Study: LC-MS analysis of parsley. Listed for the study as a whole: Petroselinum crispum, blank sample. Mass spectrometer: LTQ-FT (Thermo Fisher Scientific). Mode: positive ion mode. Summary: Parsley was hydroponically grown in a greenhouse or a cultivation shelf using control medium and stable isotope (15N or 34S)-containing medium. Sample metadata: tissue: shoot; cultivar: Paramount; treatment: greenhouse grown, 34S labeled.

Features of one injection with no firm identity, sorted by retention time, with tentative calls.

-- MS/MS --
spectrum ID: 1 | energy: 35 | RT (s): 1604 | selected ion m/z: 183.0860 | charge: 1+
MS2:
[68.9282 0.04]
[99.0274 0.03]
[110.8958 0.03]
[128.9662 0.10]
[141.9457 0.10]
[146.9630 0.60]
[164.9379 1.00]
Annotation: Reads as inorganic or metal-containing ion. This scan alone may not settle the call. The spectrum may be mixed.

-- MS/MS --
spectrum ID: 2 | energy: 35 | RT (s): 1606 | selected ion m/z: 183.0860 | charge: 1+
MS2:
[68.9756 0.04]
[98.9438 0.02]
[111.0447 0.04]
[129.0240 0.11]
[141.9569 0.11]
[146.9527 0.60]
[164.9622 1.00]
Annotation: Reads as inorganic or metal-containing ion. This scan alone may not settle the call. The spectrum may be mixed.

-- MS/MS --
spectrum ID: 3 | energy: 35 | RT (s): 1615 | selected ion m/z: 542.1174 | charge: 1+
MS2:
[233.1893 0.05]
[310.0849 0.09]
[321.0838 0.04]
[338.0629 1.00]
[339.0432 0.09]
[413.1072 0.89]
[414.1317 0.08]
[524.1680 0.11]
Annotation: Candidate ion formulas, none certain: C19H30NO13P2+ 0.15.

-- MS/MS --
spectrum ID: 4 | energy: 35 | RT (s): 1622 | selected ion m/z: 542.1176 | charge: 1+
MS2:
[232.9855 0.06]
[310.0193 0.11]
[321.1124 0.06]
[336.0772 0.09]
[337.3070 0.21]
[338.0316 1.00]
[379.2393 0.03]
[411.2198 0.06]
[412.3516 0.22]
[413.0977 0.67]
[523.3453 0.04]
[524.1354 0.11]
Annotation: Candidate ion formulas, none certain: C19H30NO13P2+ 0.16.

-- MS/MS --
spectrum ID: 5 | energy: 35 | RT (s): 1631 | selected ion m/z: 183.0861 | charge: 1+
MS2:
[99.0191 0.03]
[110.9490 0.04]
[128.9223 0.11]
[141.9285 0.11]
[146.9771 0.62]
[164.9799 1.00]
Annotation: Best ion formula, uncertain: C6H15O6+. This scan alone may not settle the call. Some main peaks are unassigned, so the spectrum may be mixed.

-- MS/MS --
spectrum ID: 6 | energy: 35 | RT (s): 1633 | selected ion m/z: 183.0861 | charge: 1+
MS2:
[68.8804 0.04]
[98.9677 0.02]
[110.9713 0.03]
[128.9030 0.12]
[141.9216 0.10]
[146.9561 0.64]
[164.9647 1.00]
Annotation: Best ion formula, uncertain: C6H15O6+. Some main peaks are unassigned, so the spectrum may be mixed.

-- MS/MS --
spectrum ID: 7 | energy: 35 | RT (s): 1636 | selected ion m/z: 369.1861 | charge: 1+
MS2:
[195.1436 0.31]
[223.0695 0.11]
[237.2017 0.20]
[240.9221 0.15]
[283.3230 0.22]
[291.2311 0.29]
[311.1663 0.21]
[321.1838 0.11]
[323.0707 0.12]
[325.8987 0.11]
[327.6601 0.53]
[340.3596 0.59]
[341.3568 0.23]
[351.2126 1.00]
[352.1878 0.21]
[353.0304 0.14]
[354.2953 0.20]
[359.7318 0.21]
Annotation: Neutral losses: CH4S to 321.1838.

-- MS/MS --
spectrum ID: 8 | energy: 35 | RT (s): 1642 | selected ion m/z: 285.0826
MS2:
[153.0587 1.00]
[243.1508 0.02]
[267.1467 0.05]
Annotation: Candidate ion formulas, none certain: C10H21O5S2+ 0.11.

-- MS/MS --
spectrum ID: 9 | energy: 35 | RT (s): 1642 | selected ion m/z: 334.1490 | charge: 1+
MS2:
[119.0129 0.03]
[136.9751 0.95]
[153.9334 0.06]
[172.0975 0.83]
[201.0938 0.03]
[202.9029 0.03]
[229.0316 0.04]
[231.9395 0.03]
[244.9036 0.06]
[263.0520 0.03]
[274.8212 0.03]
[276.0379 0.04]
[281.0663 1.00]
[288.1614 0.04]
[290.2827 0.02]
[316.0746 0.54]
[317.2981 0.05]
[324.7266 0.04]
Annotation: Neutral losses: C6H10O5 to 172.0975.

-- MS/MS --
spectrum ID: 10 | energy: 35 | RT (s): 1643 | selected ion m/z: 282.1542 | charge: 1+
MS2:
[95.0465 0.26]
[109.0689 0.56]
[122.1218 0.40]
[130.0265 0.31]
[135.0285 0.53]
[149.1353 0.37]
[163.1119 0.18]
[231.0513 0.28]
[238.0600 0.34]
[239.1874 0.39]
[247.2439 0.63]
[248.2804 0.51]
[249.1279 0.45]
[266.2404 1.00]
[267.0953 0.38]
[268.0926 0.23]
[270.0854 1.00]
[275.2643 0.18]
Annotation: Unknown.

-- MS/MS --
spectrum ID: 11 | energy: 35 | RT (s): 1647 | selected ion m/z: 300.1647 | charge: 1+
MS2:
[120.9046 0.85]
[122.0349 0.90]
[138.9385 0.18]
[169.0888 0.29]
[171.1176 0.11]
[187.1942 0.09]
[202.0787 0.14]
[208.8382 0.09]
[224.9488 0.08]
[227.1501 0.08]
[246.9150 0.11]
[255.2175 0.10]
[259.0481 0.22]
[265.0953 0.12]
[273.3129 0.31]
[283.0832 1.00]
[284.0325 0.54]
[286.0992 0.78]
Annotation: No confident match or formula.

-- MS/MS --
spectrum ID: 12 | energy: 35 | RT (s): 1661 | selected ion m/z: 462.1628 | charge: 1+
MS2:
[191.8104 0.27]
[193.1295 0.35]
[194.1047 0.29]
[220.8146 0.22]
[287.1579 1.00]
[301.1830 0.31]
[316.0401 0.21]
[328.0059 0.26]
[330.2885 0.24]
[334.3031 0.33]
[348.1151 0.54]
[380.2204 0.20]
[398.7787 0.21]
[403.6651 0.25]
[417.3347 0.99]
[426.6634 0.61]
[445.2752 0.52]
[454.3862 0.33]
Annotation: No confident match or formula.

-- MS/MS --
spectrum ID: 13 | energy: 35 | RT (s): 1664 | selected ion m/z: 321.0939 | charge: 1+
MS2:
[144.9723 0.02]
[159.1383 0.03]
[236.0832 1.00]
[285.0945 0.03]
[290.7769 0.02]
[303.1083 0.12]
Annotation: Candidate ion formulas, none certain: C12H21N2O4S2+ 0.15.

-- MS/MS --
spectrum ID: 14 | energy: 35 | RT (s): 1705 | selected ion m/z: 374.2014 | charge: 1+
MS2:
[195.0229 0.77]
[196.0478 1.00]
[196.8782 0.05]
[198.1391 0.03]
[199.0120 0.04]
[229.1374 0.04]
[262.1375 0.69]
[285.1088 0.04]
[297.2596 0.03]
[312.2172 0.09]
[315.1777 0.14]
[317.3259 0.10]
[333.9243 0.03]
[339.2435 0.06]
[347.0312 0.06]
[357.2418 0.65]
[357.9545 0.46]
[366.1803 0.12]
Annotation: Candidate ion formulas, none certain: C17H33N3O2PS+ 0.24.

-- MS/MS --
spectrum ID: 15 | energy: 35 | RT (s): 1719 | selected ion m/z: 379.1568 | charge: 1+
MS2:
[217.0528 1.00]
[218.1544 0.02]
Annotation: Not annotated.
